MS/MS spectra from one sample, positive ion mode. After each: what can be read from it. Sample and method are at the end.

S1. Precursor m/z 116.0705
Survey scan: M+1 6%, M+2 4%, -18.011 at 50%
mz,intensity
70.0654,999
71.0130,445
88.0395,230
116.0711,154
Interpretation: [M+H]+ of C5H9NO2; best candidate, uncertain: Proline, O=C(O)C1CCCN1. Likely class: Carboxylic acids and derivatives. Eluted at 32.4 min. Collision energy 53.
Chance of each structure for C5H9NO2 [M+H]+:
Proline, O=C(O)C1CCCN1: 59%
none of these: 41%
Assigned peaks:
70.0654 C4H8N+ (CH2O2 lost)
71.0130 C3H3O2+ (C2H7N lost)
88.0395 C3H6NO2+ (C2H4 lost)
116.0711 precursor

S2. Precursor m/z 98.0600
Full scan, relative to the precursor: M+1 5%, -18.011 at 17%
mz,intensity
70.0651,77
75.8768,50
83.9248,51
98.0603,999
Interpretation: Ion formula probably C5H8NO+. Eluted at 32.4 min. Collision energy 53.

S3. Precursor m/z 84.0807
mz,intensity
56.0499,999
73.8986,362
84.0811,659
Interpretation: Ion C5H10N+, likely [M+H]+ of C5H9N; structure open. This scan alone may not settle the call. The spectrum may be mixed. Eluted at 32.4 min. Collision energy 53.
Chance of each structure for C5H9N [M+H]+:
Pentanenitrile, CCCCC#N: 29%
2-Methylbutyronitrile, CCC(C)C#N: 5%
none of these: 66%
Assigned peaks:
56.0499 C3H6N+ (C2H4 lost)
84.0811 precursor

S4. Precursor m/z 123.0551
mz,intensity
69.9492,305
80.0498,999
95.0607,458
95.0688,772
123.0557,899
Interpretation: Ion C6H7N2O+, likely [M+H]+ of C6H6N2O; structure open. The spectrum may be mixed. Eluted at 32.4 min. Collision energy 53.
Assigned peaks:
80.0498 C5H6N+ (HNCO lost)
95.0607 C5H7N2+ (CO lost)
123.0557 precursor

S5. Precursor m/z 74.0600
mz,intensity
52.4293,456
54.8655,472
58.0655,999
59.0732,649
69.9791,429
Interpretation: Ion formula C3H8NO+; adduct and structure open. The spectrum may be mixed. Eluted at 32.4 min. Collision energy 53.

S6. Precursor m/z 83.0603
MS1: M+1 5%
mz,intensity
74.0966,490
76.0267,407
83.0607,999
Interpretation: Ion formula C4H7N2+; adduct and structure open. This scan alone may not settle the call. Eluted at 32.5 min. Collision energy 53.

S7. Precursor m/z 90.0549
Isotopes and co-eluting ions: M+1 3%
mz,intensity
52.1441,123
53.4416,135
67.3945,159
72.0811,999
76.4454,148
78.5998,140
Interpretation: Ion formula C3H8NO2+; adduct and structure open. This scan alone may not settle the call. Some main peaks are unassigned, so the spectrum may be mixed. Eluted at 32.5 min. Collision energy 53.

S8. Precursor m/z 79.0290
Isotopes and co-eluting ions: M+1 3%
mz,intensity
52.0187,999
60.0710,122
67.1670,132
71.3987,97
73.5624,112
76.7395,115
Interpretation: Ion formula C4H3N2+; adduct and structure open. Eluted at 32.5 min. Collision energy 53.
Assigned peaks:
52.0187 C3H2N+ (HCN lost)

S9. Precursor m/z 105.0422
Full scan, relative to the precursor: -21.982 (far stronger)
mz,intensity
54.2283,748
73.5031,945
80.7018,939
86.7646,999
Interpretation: Ion formula probably C4H6N2Na+. This ion alone may not settle the call. Some main peaks are unassigned, so the spectrum may be mixed. Eluted at 32.5 min. Collision energy 53.

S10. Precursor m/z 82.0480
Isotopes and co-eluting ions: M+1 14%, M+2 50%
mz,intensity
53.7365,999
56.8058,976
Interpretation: Ion formula probably C4H5N2+. The selected precursor is its M+1 isotope peak. Eluted at 32.5 min. Collision energy 53.

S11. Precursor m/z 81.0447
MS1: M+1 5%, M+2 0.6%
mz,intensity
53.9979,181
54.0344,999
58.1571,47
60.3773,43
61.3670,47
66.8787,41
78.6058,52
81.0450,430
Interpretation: Ion C4H5N2+, likely [M+H]+ of C4H4N2; structure open. Eluted at 32.5 min. Collision energy 53.
Chance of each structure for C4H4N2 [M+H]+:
Pyrimidine, c1cncnc1: 29%
Pyridazine, c1ccnnc1: 7%
Pyrazine, c1cnccn1: 7%
none of these: 57%
Assigned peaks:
54.0344 C3H4N+ (HCN lost)
81.0450 precursor

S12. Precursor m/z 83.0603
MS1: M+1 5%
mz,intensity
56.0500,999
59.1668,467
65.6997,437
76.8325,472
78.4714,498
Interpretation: Ion formula C4H7N2+; adduct and structure open. This scan alone may not settle the call. Some main peaks are unassigned, so the spectrum may be mixed. Eluted at 32.5 min. Collision energy 53.

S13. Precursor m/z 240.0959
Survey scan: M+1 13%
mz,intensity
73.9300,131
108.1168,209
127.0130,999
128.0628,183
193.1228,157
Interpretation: Ion formula C13H17ClNO+; adduct and structure open. The selected precursor is its M+2 isotope peak. Eluted at 32.5 min. Collision energy 53.

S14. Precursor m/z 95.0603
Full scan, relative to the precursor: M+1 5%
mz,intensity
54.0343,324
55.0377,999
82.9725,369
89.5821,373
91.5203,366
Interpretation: Ion formula probably C5H7N2+. Some main peaks are unassigned, so the spectrum may be mixed. Eluted at 32.6 min. Collision energy 53.

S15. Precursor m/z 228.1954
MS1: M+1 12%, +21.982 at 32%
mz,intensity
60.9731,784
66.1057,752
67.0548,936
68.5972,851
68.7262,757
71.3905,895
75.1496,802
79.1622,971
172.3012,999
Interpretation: Ion formula C13H26NO2+; adduct and structure open. This scan alone may not settle the call. Some main peaks are unassigned, so the spectrum may be mixed. Eluted at 32.6 min. Collision energy 53.

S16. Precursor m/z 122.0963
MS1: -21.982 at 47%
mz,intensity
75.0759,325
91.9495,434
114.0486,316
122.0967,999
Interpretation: Ion formula probably C8H12N+. Some main peaks are unassigned, so the spectrum may be mixed. Eluted at 32.6 min. Collision energy 53.

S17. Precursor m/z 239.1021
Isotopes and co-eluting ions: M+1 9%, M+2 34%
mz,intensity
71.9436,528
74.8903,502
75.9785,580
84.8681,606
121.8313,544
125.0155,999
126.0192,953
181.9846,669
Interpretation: Ion formula probably C11H15N2O4+. This scan alone may not settle the call. Some main peaks are unassigned, so the spectrum may be mixed. Eluted at 32.6 min. Collision energy 53.

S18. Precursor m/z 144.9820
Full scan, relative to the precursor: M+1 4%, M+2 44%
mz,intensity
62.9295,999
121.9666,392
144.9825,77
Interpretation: Likely inorganic or metal-containing ion. Eluted at 32.6 min. Collision energy 53.

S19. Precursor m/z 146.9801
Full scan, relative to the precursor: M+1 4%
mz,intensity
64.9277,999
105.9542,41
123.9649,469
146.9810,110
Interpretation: Likely inorganic or metal-containing ion. Eluted at 32.6 min. Collision energy 53.

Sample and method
Organism or sample type: Rattus norvegicus
Acquired on: Thermo Q Exactive Orbitrap
Study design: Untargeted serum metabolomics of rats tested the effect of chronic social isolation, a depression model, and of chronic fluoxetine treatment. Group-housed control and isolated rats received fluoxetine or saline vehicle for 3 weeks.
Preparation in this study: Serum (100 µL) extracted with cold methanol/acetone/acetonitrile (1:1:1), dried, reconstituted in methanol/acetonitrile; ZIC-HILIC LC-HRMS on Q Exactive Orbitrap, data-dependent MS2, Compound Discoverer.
Time: 3 weeks treatment
Health: control (group housed)
Treatment: vehicle (saline)
Material: serum
Title: Potential serum metabolite markers and predictive features of depressive-like behavior and effective fluoxetine treatment in chronically socially isolated rats
